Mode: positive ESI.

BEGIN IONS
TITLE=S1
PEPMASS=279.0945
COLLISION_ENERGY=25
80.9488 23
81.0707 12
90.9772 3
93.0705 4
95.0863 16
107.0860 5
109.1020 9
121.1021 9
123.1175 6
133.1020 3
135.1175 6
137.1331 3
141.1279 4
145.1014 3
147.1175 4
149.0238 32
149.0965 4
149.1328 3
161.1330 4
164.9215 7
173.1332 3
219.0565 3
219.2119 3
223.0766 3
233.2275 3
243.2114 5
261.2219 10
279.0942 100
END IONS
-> Ion formula probably C18H16OP+. This spectrum alone may not be enough to confirm it. The spectrum may be mixed. tR 17 s.

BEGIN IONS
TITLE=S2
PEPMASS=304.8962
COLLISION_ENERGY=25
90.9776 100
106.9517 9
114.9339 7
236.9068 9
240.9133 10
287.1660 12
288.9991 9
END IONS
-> Likely inorganic or metal-containing ion. A better scan would help confirm this. Estimated probability 0.78. tR 17 s.

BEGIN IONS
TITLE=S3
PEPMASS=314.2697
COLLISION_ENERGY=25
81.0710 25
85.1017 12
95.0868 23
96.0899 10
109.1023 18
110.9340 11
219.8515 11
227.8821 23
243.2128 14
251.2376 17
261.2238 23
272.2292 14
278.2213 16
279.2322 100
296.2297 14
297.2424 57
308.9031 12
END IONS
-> Composition C18H36NO3+; not identified further. A better scan would help confirm this. The spectrum may be mixed. tR 18 s.

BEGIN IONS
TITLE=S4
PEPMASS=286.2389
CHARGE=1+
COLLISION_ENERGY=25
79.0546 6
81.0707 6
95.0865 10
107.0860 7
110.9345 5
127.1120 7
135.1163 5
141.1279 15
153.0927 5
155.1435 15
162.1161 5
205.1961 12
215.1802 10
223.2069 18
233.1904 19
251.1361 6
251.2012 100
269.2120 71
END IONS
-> Ion C16H32NO3+, likely [M+NH4]+ of C16H28O3; structure open. tR 19 s.

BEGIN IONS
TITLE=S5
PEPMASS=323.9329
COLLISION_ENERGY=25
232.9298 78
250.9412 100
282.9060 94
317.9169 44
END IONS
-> Likely inorganic or metal-containing ion. Estimated probability 0.80. tR 20 s.

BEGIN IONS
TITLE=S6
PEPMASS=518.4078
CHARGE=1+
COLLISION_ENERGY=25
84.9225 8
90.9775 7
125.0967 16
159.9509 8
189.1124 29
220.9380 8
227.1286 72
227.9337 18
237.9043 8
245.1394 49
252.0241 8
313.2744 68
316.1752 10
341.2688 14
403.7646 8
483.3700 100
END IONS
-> Composition C28H56NO7+; not identified further. A better scan would help confirm this. tR 20 s.

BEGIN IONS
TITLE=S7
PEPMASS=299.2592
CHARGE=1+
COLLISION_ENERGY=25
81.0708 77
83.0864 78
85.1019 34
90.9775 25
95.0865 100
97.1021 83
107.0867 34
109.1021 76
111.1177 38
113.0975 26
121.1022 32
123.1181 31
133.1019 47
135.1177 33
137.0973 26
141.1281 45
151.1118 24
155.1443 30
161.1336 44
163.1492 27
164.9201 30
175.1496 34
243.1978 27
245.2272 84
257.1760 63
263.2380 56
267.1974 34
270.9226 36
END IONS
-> Ion C18H35O3+, likely [M+H]+ of C18H34O3; structure open. Estimated probability 0.77. The spectrum may be mixed. tR 21 s.
Peaks:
- 81.0708 C6H9+
- 83.0864 C6H11+
- 85.1019 C6H13+
- 95.0865 C7H11+
- 97.1021 C7H13+
- 107.0867 C8H11+
- 109.1021 C8H13+
- 111.1177 C8H15+
- 113.0975 C7H13O+
- 121.1022 C9H13+
- 123.1181 C9H15+
- 133.1019 C10H13+
- 135.1177 C10H15+
- 137.0973 C9H13O+
- 141.1281 C9H17O+
- 155.1443 C10H19O+
- 161.1336 C12H17+
- 163.1492 C12H19+
- 243.1978 C14H27O3+
Ranked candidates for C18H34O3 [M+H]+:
- FA 18:1+1O, CCCCCCCCC1OC1CCCCCCCC(=O)O (0.11)
- 10-Oxooctadecanoic acid, CCCCCCCCC(=O)CCCCCCCCC(=O)O (0.05)
- 12-Oxooctadecanoic acid, CCCCCCC(=O)CCCCCCCCCCC(=O)O (0.04)
- none of these (0.80)

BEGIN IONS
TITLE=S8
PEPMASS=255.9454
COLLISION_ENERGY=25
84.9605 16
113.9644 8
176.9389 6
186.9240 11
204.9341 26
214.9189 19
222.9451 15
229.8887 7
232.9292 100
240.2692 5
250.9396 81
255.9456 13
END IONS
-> Likely inorganic or metal-containing ion. Estimated probability 0.80. The spectrum may be mixed. tR 22 s.

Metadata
Source: Mus musculus
MS platform: Thermo Q Exactive Plus Orbitrap
Time: 16 weeks
Treatment: high-fat diet
Genotype: LBP overexpression knock-in (LBP KI/KI)
Method: positive mode, reversed phase C18
Material: liver
Sample: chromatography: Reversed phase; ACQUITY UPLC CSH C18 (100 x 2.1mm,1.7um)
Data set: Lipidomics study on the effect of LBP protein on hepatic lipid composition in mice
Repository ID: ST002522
